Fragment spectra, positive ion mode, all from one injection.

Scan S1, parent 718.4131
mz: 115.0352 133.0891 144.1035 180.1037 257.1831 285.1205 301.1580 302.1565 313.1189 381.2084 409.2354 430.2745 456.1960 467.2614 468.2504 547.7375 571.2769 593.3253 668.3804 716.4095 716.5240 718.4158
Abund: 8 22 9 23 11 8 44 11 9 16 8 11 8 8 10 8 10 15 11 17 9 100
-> Formula: undetermined. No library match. Observed at 4.8 min.

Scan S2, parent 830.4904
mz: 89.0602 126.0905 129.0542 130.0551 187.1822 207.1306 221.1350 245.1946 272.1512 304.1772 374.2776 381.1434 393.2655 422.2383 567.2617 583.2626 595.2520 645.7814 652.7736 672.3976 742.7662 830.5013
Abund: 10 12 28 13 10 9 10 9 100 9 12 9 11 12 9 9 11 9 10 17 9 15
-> Tentative composition C42H72NO15+. Observed at 5.0 min.

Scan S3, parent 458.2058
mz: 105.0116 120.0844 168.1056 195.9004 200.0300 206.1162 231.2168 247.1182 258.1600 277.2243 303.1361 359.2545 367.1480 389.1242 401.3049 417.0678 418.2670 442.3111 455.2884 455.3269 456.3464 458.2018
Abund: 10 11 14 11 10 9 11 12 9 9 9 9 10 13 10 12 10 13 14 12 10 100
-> Tentative composition C25H29N3NaO4+. Another ion of the same compound would help confirm this. Observed at 4.8 min.

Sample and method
Organism: Homo sapiens
MS platform: maXis
Study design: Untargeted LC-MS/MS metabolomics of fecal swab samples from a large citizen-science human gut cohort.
Clinical group: unhealthy (not otherwise specified)
Material: feces
Extract: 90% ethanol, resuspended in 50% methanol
Data set: AmericanGut3K dataset
